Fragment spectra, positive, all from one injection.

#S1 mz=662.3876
• mz[229.1549]=77 = C11H21N2O3+
• mz[234.1239]=364 = C12H16N3O2+
• mz[235.1275]=25
• mz[249.1712]=280 = C13H21N4O+
• mz[277.1662]=999 = C14H21N4O2+
• mz[278.1697]=90
• mz[342.2390]=66
• mz[362.2553]=54
• mz[390.2503]=403
• mz[391.2536]=61
Call: Ion formula probably C32H52N7O8+. Another ion of the same compound would help confirm this. (p = 0.56). Retention 232 s.

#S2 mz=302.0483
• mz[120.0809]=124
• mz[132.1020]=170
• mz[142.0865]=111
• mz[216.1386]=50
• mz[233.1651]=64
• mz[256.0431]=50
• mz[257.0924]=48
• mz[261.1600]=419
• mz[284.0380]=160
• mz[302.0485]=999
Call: Precursor loses H2O to 284.0380, CH2O2 to 256.0431. Formula: undetermined. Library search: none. Retention 233 s.

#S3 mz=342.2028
• mz[118.0863]=988 = C5H12NO2+
• mz[129.0659]=138 = C5H9N2O2+
• mz[132.1020]=189 = C6H14NO2+
• mz[183.1130]=154 = C9H15N2O2+ (C7H13NO3 lost)
• mz[193.0972]=61 = C10H13N2O2+ (C6H15NO3 lost)
• mz[197.1286]=999 = C10H17N2O2+ (C6H11NO3 lost)
• mz[198.1319]=52
• mz[211.1076]=107 = C10H15N2O3+ (C6H13NO2 lost)
• mz[225.1236]=84 = C11H17N2O3+ (C5H11NO2 lost)
• mz[301.0094]=61
Call: Ion formula probably C16H28N3O5+. (p = 0.85). Retention 204 s.

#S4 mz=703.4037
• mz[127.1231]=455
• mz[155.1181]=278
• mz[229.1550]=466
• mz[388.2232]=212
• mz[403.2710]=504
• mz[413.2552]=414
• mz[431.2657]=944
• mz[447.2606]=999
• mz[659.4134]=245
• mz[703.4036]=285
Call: Precursor loses CO2 to 659.4134. Low-mass fragments fit 155.1181 C8H15N2O+, 127.1231 C7H15N2+. Formula: undetermined. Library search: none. Retention 207 s.

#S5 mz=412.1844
• mz[120.0809]=839 = C8H10N+
• mz[188.0685]=303 = C9H11NNaO2+
• mz[267.1496]=523 = C17H19N2O+ (C3H8NNaO4 lost)
• mz[329.1349]=999
• mz[330.1376]=600
• mz[347.1457]=899 = C15H22N3NaO5+•
• mz[348.1472]=487
• mz[365.1566]=471
• mz[366.1585]=177
• mz[412.1848]=934 = C20H27N3NaO5+ (precursor)
Call: Ion formula probably C20H27N3NaO5+. This scan alone may not settle the call. (p = 0.79). Retention 227 s.

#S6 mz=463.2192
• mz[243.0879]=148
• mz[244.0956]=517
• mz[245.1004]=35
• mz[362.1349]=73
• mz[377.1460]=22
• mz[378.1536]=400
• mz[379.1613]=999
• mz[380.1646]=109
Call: Ranked ion formulas (unconfirmed): C22H31N4O7+ (90% of fragment height). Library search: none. Retention 204 s.

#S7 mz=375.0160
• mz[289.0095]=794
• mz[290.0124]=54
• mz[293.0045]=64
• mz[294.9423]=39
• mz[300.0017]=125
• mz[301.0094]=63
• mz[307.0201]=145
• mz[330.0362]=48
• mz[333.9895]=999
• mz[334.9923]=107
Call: Ranked ion formulas (unconfirmed): C16H6F3N4O2S+ (70% of fragment height). Top candidate: [M+H]+ of C16H5F3N4O2S. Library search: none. Retention 216 s.

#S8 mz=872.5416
• mz[110.0713]=87
• mz[120.0807]=47
• mz[129.1024]=76
• mz[131.0705]=114 = C6H11O3+
• mz[133.0860]=999 = C6H13O3+
• mz[155.0819]=58
• mz[171.0767]=80
• mz[177.1123]=176 = C8H17O4+
• mz[704.6682]=44
• mz[807.8464]=40
Call: [M+NH4]+ of C38H78O20; best candidate, uncertain: OCCOCCOCCOCCOCCOCCOCCOCCOCCOCCOCCOCCOCCOCCOCCOCCOCCOCCOCCO. This scan alone may not settle the call. (p = 0.52). Retention 211 s.
Possible structures for C38H78O20 [M+NH4]+ (probability): 52% OCCOCCOCCOCCOCCOCCOCCOCCOCCOCCOCCOCCOCCOCCOCCOCCOCCOCCOCCO; 48% something else

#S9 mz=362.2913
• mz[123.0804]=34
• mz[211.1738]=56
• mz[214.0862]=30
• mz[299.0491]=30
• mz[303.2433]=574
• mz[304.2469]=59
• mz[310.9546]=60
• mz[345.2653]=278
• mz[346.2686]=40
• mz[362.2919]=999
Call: Precursor loses NH3 to 345.2653. Low-mass fragments fit 123.0804 C8H11O+. Formula: undetermined. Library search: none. Retention 237 s.

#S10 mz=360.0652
• mz[132.1020]=69
• mz[239.0276]=507 = C13H7N2OS+ (C3H7NO4 lost)
• mz[241.0432]=789 = C13H9N2OS+ (C3H5NO4 lost)
• mz[242.0466]=65
• mz[267.0225]=279
• mz[285.0331]=336 = C14H9N2O3S+ (C2H5NO2 lost)
• mz[296.0491]=213 = C15H10N3O2S+ (CH2O2 + H2O lost)
• mz[314.0596]=223 = C15H12N3O3S+ (CH2O2 lost)
• mz[342.0546]=999 = C16H12N3O4S+ (H2O lost)
• mz[343.0578]=115
Call: Likely Indolokine A8, O=C(O)CNC(=O)C1=NC(C(=O)O)=C(c2c[nH]c3ccccc23)SC1 (C16H13N3O5S, [M+H]+). (p = 0.74). Retention 213 s.
Possible structures for C16H13N3O5S [M+H]+ (probability): 74% Indolokine A8, O=C(O)CNC(=O)C1=NC(C(=O)O)=C(c2c[nH]c3ccccc23)SC1; 26% something else

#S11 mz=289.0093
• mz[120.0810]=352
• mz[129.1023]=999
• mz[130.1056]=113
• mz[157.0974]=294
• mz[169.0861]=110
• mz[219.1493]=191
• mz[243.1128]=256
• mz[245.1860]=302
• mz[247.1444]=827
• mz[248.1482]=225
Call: Formula: undetermined. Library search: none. Retention 204 s.

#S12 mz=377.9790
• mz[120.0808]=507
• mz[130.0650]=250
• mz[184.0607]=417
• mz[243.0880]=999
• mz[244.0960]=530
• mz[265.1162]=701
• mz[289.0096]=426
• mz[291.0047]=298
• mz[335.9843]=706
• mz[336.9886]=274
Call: Low-mass fragments fit 130.0650 C9H8N+, 120.0808 C8H10N+. Possible markers: 130.0650 (indole methylene), 120.0808 (phenylalanine immonium). Formula: undetermined. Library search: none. Retention 207 s.

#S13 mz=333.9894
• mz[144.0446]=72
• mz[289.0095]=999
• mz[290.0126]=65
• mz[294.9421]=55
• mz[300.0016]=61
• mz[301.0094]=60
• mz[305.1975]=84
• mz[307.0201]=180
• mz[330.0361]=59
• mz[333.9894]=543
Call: Ranked ion formulas (unconfirmed): C15H13BrNOS+ (54% of fragment height). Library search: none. Retention 220 s.

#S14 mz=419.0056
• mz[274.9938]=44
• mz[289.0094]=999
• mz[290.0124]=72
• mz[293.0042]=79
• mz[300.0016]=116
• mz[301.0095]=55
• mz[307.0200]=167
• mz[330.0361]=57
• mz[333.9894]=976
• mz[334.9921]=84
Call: Reads as iron adduct ion (FeC17H15O9+). (p = 0.53). Retention 209 s.

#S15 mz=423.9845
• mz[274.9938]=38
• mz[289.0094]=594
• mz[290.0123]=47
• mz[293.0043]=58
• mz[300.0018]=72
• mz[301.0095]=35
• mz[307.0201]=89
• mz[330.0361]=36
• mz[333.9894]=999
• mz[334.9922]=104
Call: Ranked ion formulas (unconfirmed): C17H15BrNO5S+ (93% of fragment height). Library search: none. Retention 218 s.

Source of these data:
Sample origin: Pseudomonas sp. GV058
MS platform: Q Exactive
Preparation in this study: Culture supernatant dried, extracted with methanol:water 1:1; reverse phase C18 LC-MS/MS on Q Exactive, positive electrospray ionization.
Extract: methanol-water (1:1)
Material: culture supernatant
Strain: Pseudomonas sp. GV058
Medium: R2A
Method: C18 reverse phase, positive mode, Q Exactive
Data set: Populus trees 153 microbial isolates
Keywords: Populus tree, Plant-microbiome
Repository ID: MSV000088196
